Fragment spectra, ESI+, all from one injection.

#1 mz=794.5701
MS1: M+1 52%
Vs 70-100%: 653.5511
M 10-30%: 57.0706 [C4H9+] / 67.0550 [C5H7+] / 71.0863 [C5H11+] / 79.0549 [C6H7+] / 81.0705 [C6H9+] / 85.1019 [C6H13+] / 91.0549 [C7H7+] / 95.0862 [C7H11+] / 105.0703 [C8H9+] / 109.1015 [C8H13+] / 184.0738 [C5H15NO4P+]
W 0-10%: 69.0704 [C5H9+] / 83.0859 [C6H11+] / 93.0703 [C7H9+] / 97.1017 [C7H13+] / 107.0859 [C8H11+] / 117.0701 [C9H9+] / 119.0858 [C9H11+] / 121.1017 [C9H13+] / 123.1168 [C9H15+] / 131.0855 [C10H11+] / 133.1013 [C10H13+] / 203.1802 [C15H23+] / 341.3038 / 356.2931 / 710.4671
ID: The ion is C45H81NO8P+. Observed at 11.1 min.

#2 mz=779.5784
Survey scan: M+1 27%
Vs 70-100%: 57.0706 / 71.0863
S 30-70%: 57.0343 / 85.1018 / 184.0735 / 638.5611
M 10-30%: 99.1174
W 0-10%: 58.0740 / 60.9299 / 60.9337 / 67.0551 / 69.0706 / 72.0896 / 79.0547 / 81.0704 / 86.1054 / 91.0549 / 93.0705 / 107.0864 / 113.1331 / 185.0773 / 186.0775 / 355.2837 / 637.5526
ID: Best ion formula, uncertain: C45H81NO7P+. What was isolated is the M+1 isotope of that ion. Observed at 11.1 min.

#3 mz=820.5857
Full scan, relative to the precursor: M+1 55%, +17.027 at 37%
Vs 70-100%: 184.0736 [C5H15NO4P+]
S 30-70%: 679.5676
W 0-10%: 57.0705 [C4H9+] / 67.0549 [C5H7+] / 71.0861 [C5H11+] / 81.0703 [C6H9+] / 86.0971 [C5H12N+] / 91.0549 [C7H7+] / 95.0859 [C7H11+] / 631.5657
ID: The ion is C47H83NO8P+. Likely class: Glycerophospholipids. A better scan would help confirm this. Observed at 11.3 min.

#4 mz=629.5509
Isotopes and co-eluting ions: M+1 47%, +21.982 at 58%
Vs 70-100%: 81.0706 [C6H9+] / 95.0861 [C7H11+] / 629.5516 [C41H73O4+ precursor]
S 30-70%: 57.0706 [C4H9+] / 67.0550 [C5H7+] / 69.0707 [C5H9+] / 71.0863 [C5H11+] / 79.0549 [C6H7+] / 83.0862 [C6H11+] / 85.1018 [C6H13+] / 93.0705 [C7H9+] / 97.1018 [C7H13+] / 107.0859 [C8H11+] / 109.1017 [C8H13+] / 121.1017 [C9H13+] / 333.2795 [C22H37O2+]
M 10-30%: 55.0550 [C4H7+] / 91.0550 [C7H7+] / 111.1174 [C8H15+] / 119.0861 [C9H11+] / 123.1170 [C9H15+] / 135.1169 [C10H15+] / 149.1331 [C11H17+] / 163.1481 [C12H19+] / 214.9778 / 215.0161 / 279.2685 / 331.2627
ID: Best ion formula, uncertain: C41H73O4+. Observed at 11.2 min.

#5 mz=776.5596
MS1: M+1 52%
Vs 70-100%: 184.0737 [C5H15NO4P+]
M 10-30%: 185.0771 / 385.2744
W 0-10%: 67.0550 [C5H7+] / 79.0548 [C6H7+] / 86.0971 [C5H12N+] / 91.0550 [C7H7+] / 93.0705 [C7H9+] / 186.0780 / 294.3162 [C20H40N+] / 392.2933 [C20H43NO4P+]
ID: Best ion formula, uncertain: C45H79NO7P+. Observed at 11.0 min.

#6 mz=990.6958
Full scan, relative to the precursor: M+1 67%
Vs 70-100%: 184.0736 [C5H15NO4P+]
W 0-10%: 86.0971 [C5H12N+]
ID: Probably PC 52:12, C60H96NO8P, as [M+H]+. Observed at 10.9 min.

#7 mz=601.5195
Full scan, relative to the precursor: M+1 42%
Vs 70-100%: 81.0705 [C6H9+] / 95.0861 [C7H11+] / 601.5203 [C39H69O4+ precursor]
S 30-70%: 67.0550 [C5H7+] / 69.0706 [C5H9+] / 83.0862 [C6H11+] / 109.1016 [C8H13+] / 121.1015 [C9H13+]
M 10-30%: 55.0550 [C4H7+] / 57.0706 [C4H9+] / 79.0548 [C6H7+] / 93.0704 [C7H9+] / 97.1017 [C7H13+] / 107.0860 [C8H11+] / 123.1172 [C9H15+] / 135.1171 [C10H15+] / 149.1330 [C11H17+] / 215.0532 / 215.0917 / 263.2368 / 265.2529 [C18H33O+]
W 0-10%: 71.0861 [C5H11+] / 85.0655 [C5H9O+] / 111.1176 [C8H15+] / 133.1019 [C10H13+] / 137.1330 [C10H17+] / 147.1175 [C11H15+] / 161.1331 [C12H17+]
ID: Likely formula C39H70O5 ([M+H-H2O]+, ion C39H69O4+). Observed at 11.3 min.

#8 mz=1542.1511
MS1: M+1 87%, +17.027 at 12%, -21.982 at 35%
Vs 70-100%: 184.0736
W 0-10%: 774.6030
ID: Probably PC 34:1, C42H82NO8P, as [2M+Na]+. This ion alone may not settle the call. Observed at 10.9 min.

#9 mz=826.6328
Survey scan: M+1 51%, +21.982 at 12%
Vs 70-100%: 184.0736 [C5H15NO4P+]
W 0-10%: 86.0970 [C5H12N+]
ID: Best ion formula, uncertain: C47H89NO8P+. Likely class: Glycerophospholipids. Observed at 11.2 min.

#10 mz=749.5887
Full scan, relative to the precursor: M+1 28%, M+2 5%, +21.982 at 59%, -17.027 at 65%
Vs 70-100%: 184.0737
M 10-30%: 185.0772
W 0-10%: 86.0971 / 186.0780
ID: Probably PC 33:0, C41H82NO8P, as [M+H]+. What was isolated is the M+1 isotope of that ion. Observed at 11.2 min.

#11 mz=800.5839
Vs 70-100%: 184.0736 [C5H15NO4P+]
W 0-10%: 86.0971 [C5H12N+]
ID: Best ion formula, uncertain: C44H83NO9P+. The spectrum may be mixed. Observed at 11.2 min.

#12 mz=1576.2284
Vs 70-100%: 184.0736 [C5H15NO4P+]
W 0-10%: 788.6179
ID: Lipid PC 36:1 (C44H86NO8P, [2M+H]+); chains and positions are not fixed. This ion alone may not settle the call. Observed at 11.3 min.

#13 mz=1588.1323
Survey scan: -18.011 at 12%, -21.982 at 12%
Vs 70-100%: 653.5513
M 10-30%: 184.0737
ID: The ion is C90H161N2O16P2+. This ion alone may not settle the call. Some main peaks are unassigned, so the spectrum may be mixed. Observed at 11.1 min.

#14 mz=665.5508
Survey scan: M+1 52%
Vs 70-100%: 57.0707 [C4H9+] / 71.0862 [C5H11+] / 81.0705 [C6H9+] / 91.0548 [C7H7+] / 95.0861 [C7H11+] / 665.5515 [C44H73O4+ precursor]
S 30-70%: 67.0550 [C5H7+] / 79.0549 [C6H7+] / 85.1019 [C6H13+] / 93.0704 [C7H9+] / 97.1017 [C7H13+] / 105.0703 [C8H9+] / 109.1017 [C8H13+] / 117.0702 [C9H9+] / 119.0859 [C9H11+] / 131.0858 [C10H11+]
M 10-30%: 55.0551 [C4H7+] / 69.0707 [C5H9+] / 83.0861 [C6H11+] / 107.0859 [C8H11+] / 121.1015 [C9H13+] / 123.1171 [C9H15+] / 129.0703 [C10H9+] / 133.1015 [C10H13+] / 143.0858 [C11H11+] / 145.1014 [C11H13+] / 159.1171 [C12H15+] / 384.3265
ID: Best ion formula, uncertain: C44H73O4+. Observed at 11.0 min.

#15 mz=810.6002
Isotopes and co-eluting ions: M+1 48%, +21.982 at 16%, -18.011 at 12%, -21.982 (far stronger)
Vs 70-100%: 184.0736 [C5H15NO4P+]
S 30-70%: 146.9819
M 10-30%: 86.0971 [C5H12N+] / 627.5314
W 0-10%: 605.5513 [C39H73O4+] / 751.5254
ID: Likely formula C46H84NO8P ([M+H]+, ion C46H85NO8P+). Observed at 11.3 min.

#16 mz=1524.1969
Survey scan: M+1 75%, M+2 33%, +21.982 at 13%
Vs 70-100%: 184.0736 [C5H15NO4P+]
W 0-10%: 762.6020
ID: Probably PC 34:0, C42H84NO8P, as [2M+H]+. This ion alone may not settle the call. Observed at 11.4 min.

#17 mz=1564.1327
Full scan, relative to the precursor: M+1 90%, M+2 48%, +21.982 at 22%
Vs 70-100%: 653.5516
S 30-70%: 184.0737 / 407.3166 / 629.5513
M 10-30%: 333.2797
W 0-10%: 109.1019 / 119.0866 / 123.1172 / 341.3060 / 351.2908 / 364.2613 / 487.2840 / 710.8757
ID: Best ion formula, uncertain: C88H161N2O16P2+. This ion alone may not settle the call. Some main peaks are unassigned, so the spectrum may be mixed. Observed at 11.2 min.

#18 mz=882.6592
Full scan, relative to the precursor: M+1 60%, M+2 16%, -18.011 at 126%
Vs 70-100%: 184.0736 [C5H15NO4P+]
W 0-10%: 86.0970 [C5H12N+]
ID: Probably PC 42:4;O, C50H92NO9P, as [M+H]+. Observed at 11.3 min.

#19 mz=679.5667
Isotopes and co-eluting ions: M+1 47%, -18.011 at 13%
Vs 70-100%: 57.0706 [C4H9+] / 71.0862 [C5H11+] / 81.0705 [C6H9+] / 91.0548 [C7H7+] / 95.0861 [C7H11+]
S 30-70%: 67.0549 [C5H7+] / 79.0549 [C6H7+] / 83.0861 [C6H11+] / 85.1017 [C6H13+] / 93.0704 [C7H9+] / 105.0704 [C8H9+] / 109.1015 [C8H13+] / 117.0704 [C9H9+] / 119.0858 [C9H11+] / 131.0857 [C10H11+] / 511.2449 / 679.5661 [C45H75O4+ precursor]
M 10-30%: 55.0550 [C4H7+] / 69.0705 [C5H9+] / 97.1018 [C7H13+] / 107.0858 [C8H11+] / 121.1016 [C9H13+] / 123.1169 [C9H15+] / 129.0701 [C10H9+] / 133.1013 [C10H13+] / 143.0857 [C11H11+] / 145.1012 [C11H13+] / 159.1172 [C12H15+]
ID: Likely formula C45H76O5 ([M+H-H2O]+, ion C45H75O4+). Observed at 11.4 min.

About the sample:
Organism or sample type: Danio rerio
Mass spectrometer: Thermo Q Exactive HF-X Orbitrap
This injection: material: muscle; method: reversed phase C18, positive/negative switching, lipidomics; time: 4 weeks; genotype: wild type; chromatography: Reversed phase; ACQUITY UPLC BEH C18 (100 x 2.1mm,1.7um)
Data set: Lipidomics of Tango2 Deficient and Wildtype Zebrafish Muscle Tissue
